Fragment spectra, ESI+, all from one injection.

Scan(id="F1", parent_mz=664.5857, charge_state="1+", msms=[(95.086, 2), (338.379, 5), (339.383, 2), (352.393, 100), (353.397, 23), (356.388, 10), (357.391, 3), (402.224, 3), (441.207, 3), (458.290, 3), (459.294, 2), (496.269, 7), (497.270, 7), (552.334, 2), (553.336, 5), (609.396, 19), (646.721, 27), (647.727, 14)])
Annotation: Ion formula probably C41H78NO5+. A better scan would help confirm this. (p = 0.73). tR 62.6 min.
Peak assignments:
- 338.379 = C23H48N+
- 352.393 = C24H50N+
- 356.388 = C23H50NO+

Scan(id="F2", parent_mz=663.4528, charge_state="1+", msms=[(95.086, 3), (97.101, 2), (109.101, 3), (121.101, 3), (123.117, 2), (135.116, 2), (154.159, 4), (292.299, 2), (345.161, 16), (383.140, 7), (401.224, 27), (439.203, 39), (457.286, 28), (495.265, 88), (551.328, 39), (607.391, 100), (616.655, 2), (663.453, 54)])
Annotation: Likely Tris(2,4-di-tert-butylphenyl)phosphate, CC(C)(C)c1ccc(OP(=O)(Oc2ccc(C(C)(C)C)cc2C(C)(C)C)Oc2ccc(C(C)(C)C)cc2C(C)(C)C)c(C(C)(C)C)c1 (C42H63O4P, [M+H]+). Likely class: Organic phosphoric acids and derivatives. (p = 0.76). tR 62.5 min.
Candidates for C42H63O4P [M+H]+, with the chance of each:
- Tris(2,4-di-tert-butylphenyl)phosphate, CC(C)(C)c1ccc(OP(=O)(Oc2ccc(C(C)(C)C)cc2C(C)(C)C)Oc2ccc(C(C)(C)C)cc2C(C)(C)C)c(C(C)(C)C)c1, p=0.76
- tris(3,5-ditert-butylphenyl) phosphate, CC(C)(C)c1cc(OP(=O)(Oc2cc(C(C)(C)C)cc(C(C)(C)C)c2)Oc2cc(C(C)(C)C)cc(C(C)(C)C)c2)cc(C(C)(C)C)c1, p=0.04
- none of these, p=0.20
Peak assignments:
- 383.140 = C22H24O4P+
- 401.224 = C24H34O3P+
- 439.203 = C26H32O4P+
- 457.286 = C28H42O3P+
- 495.265 = C30H40O4P+
- 551.328 = C34H48O4P+
- 607.391 = C38H56O4P+
- 663.453 = C42H64O4P+ precursor

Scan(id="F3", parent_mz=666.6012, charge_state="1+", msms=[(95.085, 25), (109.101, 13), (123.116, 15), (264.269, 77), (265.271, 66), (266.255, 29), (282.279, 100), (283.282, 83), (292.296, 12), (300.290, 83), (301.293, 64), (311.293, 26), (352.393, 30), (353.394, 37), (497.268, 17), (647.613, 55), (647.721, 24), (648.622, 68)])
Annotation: Ion formula probably C41H80NO5+. A better scan would help confirm this. tR 62.3 min.

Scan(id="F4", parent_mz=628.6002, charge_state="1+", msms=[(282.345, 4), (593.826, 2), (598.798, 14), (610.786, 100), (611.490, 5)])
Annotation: Ion formula C42H78NO2+; adduct and structure open. A better scan would help confirm this. Some main peaks are unassigned, so the spectrum may be mixed. tR 62.6 min.

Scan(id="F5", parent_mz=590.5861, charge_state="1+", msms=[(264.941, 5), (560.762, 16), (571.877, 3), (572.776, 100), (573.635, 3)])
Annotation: Ion formula C39H76NO2+; adduct and structure open. A better scan would help confirm this. Some main peaks are unassigned, so the spectrum may be mixed. tR 63.3 min.

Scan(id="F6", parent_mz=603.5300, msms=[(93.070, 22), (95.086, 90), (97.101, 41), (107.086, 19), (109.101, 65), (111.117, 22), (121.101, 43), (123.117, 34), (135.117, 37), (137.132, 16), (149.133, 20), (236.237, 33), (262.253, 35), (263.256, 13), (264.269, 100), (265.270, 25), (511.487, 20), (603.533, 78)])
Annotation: Ion formula C39H71O4+; adduct and structure open. Likely class: Glycerolipids. (p = 0.94). tR 63.4 min.
Peak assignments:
- 93.070 = C7H9+
- 95.086 = C7H11+
- 97.101 = C7H13+
- 107.086 = C8H11+
- 109.101 = C8H13+
- 111.117 = C8H15+
- 121.101 = C9H13+
- 123.117 = C9H15+
- 135.117 = C10H15+
- 137.132 = C10H17+
- 149.133 = C11H17+
- 511.487 = C36H63O+
- 603.533 = C39H71O4+ precursor

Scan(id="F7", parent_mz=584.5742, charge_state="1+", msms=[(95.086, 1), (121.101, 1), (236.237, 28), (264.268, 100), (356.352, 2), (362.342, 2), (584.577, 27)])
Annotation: Ion formula probably C40H74NO+. (p = 0.60). tR 62.4 min.
Peak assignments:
- 236.237 = C16H30N+
- 264.268 = C18H34N+
- 584.577 = C40H74NO+ precursor

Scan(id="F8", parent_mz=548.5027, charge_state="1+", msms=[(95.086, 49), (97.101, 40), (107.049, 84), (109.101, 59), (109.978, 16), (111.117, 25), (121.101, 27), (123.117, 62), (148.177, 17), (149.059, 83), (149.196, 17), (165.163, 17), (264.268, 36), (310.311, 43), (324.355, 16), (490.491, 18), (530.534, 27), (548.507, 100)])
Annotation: Likely inorganic or metal-containing ion. A better scan would help confirm this. (p = 0.76). tR 62.8 min.

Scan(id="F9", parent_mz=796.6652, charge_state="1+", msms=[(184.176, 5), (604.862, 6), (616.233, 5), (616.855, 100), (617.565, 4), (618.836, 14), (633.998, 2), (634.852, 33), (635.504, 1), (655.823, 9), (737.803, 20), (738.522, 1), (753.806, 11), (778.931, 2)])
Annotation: Ion formula C47H90NO8+; adduct and structure open. A better scan would help confirm this. Some main peaks are unassigned, so the spectrum may be mixed. tR 62.5 min.

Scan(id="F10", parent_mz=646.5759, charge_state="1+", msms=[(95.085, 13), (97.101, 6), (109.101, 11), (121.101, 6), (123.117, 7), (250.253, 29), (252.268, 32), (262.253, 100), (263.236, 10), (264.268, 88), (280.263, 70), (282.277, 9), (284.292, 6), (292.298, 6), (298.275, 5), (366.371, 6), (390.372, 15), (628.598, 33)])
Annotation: Likely inorganic or metal-containing ion. A better scan would help confirm this. (p = 0.78). tR 63.7 min.

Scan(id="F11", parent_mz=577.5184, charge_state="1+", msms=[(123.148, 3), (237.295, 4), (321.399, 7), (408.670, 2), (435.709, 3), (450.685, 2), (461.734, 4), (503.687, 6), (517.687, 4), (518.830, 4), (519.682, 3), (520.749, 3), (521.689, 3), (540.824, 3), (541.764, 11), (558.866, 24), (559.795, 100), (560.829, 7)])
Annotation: Ion formula C37H69O4+; adduct and structure open. A better scan would help confirm this. tR 63.6 min.

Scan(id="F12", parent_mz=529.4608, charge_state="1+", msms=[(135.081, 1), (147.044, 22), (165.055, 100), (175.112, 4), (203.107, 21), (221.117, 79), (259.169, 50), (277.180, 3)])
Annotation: [M+H]+ of C35H60O3; a weak lead is CCCCCCCCCCCCCCCCCCOC(=O)C=Cc1cc(C(C)(C)C)c(O)c(C(C)(C)C)c1 or something close to it. (p = 0.66). tR 63.7 min.
Candidates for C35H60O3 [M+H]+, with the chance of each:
- CCCCCCCCCCCCCCCCCCOC(=O)C=Cc1cc(C(C)(C)C)c(O)c(C(C)(C)C)c1, p=0.66
- none of these, p=0.34
Peak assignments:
- 147.044 = C9H7O2+
- 165.055 = C9H9O3+
- 175.112 = C12H15O+
- 203.107 = C13H15O2+
- 221.117 = C13H17O3+
- 259.169 = C17H23O2+

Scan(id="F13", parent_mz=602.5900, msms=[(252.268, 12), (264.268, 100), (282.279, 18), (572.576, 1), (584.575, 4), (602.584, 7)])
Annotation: Formula candidates: C40H76NO2+, score 0.20. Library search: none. tR 62.2 min.

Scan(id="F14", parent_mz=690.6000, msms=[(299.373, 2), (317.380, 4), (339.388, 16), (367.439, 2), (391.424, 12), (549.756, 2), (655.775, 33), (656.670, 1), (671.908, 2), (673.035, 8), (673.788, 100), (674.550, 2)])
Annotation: Ion formula C43H80NO5+; adduct and structure open. A better scan would help confirm this. Some main peaks are unassigned, so the spectrum may be mixed. tR 63.5 min.

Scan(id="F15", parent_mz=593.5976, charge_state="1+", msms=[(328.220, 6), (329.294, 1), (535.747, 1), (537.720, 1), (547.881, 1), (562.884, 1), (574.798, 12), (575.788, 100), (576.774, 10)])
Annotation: Ion formula C38H77N2O2+; adduct and structure open. A better scan would help confirm this. tR 63.3 min.

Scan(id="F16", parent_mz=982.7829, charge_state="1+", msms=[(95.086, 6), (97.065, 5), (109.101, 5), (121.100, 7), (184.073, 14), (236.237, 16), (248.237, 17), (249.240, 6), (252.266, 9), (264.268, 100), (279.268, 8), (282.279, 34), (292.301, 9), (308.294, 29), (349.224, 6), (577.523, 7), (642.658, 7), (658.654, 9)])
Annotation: Ion formula probably C64H104NO6+. A better scan would help confirm this. (p = 0.73). tR 63.1 min.
Peak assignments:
- 95.086 = C7H11+
- 97.065 = C6H9O+
- 109.101 = C8H13+
- 121.100 = C9H13+
- 184.073 = C9H12O4+•
- 236.237 = C16H30N+
- 248.237 = C17H30N+
- 264.268 = C18H34N+
- 279.268 = C19H35O+
- 282.279 = C18H36NO+
- 292.301 = C20H38N+
- 308.294 = C20H38NO+
- 642.658 = C44H84NO+
- 658.654 = C44H84NO2+

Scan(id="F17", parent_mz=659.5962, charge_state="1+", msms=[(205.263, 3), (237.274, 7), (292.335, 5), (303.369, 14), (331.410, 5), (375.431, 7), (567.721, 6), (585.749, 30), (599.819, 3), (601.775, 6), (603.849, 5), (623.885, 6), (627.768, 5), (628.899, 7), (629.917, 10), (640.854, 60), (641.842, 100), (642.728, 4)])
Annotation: Ion formula C43H79O4+; adduct and structure open. A better scan would help confirm this. tR 62.4 min.

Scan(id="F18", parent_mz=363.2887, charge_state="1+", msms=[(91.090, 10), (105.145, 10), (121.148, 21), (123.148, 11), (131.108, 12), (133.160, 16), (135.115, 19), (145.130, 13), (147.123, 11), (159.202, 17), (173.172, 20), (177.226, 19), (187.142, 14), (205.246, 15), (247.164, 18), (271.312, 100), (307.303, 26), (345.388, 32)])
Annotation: Ion formula C23H39O3+; adduct and structure open. A better scan would help confirm this. Some main peaks are unassigned, so the spectrum may be mixed. tR 63.1 min.

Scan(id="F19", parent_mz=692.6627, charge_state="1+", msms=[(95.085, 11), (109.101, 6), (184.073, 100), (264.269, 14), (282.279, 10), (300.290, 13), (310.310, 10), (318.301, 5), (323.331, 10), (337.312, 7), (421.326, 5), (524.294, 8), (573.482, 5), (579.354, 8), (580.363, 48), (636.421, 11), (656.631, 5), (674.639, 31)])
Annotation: Likely inorganic or metal-containing ion. A better scan would help confirm this. (p = 0.78). tR 63.4 min.

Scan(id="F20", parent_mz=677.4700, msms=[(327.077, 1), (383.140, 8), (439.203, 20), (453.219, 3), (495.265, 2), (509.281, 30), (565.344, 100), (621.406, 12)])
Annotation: Ion formula probably C43H66O4P+. (p = 0.52). tR 62.3 min.
Peak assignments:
- 383.140 = C22H24O4P+
- 439.203 = C26H32O4P+
- 509.281 = C31H42O4P+
- 565.344 = C35H50O4P+
- 621.406 = C39H58O4P+

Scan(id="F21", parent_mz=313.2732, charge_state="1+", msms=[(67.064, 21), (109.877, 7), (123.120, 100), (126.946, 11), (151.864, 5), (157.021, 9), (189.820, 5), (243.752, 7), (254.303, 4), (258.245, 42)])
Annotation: Ion formula C19H37O3+; adduct and structure open. A better scan would help confirm this. Some main peaks are unassigned, so the spectrum may be mixed. tR 63.6 min.

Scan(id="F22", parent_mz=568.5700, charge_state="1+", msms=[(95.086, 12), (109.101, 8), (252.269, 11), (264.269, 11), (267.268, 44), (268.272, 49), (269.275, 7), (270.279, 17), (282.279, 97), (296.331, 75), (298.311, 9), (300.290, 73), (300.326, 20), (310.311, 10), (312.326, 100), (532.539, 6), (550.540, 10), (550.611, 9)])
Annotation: Likely the lipid Cer 36:0;O2 (C36H73NO3, [M+H]+). (p = 0.72). tR 63.6 min.
Peak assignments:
- 95.086 = C7H11+
- 109.101 = C8H13+
- 252.269 = C17H34N+
- 264.269 = C18H34N+
- 267.268 = C18H35O+
- 270.279 = C17H36NO+
- 282.279 = C18H36NO+
- 296.331 = C20H42N+
- 298.311 = C19H40NO+
- 300.290 = C18H38NO2+
- 300.326 = C19H42NO+
- 310.311 = C20H40NO+
- 312.326 = C20H42NO+

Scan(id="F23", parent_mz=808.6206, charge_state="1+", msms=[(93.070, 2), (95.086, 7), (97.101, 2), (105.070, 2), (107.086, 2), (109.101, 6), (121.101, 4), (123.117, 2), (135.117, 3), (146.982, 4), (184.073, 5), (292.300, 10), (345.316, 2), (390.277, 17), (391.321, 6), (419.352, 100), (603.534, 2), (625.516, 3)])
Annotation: Ion formula probably C47H87NO7P+. Likely class: Glycerophospholipids. (p = 0.83). tR 62.4 min.
Peak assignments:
- 95.086 = C7H11+
- 109.101 = C8H13+
- 184.073 = C5H15NO4P+
- 292.300 = C20H38N+
- 391.321 = C25H43O3+
- 419.352 = C27H47O3+

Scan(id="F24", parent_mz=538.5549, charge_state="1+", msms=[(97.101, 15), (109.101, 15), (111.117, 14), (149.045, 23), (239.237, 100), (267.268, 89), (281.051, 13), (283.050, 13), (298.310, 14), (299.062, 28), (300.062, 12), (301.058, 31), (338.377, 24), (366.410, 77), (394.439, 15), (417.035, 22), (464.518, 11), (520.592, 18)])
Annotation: Fragments with one fitting formula: 111.117 C8H15+, 109.101 C8H13+, 97.101 C7H13+. No formula scored well. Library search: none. tR 62.2 min.

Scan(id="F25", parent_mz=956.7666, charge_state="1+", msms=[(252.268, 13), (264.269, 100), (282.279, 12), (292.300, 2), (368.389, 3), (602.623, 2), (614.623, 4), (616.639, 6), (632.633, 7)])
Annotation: Ion formula probably C62H102NO6+. A better scan would help confirm this. (p = 0.75). tR 63.0 min.
Peak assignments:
- 252.268 = C17H34N+
- 264.269 = C18H34N+
- 282.279 = C18H36NO+
- 616.639 = C42H82NO+
- 632.633 = C42H82NO2+

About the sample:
Source: Homo sapiens
Mass spectrometer: LTQ Orbitrap Velos
Material: primary human airway epithelial cells
Time: 48 h
Treatment: mock infection
Method: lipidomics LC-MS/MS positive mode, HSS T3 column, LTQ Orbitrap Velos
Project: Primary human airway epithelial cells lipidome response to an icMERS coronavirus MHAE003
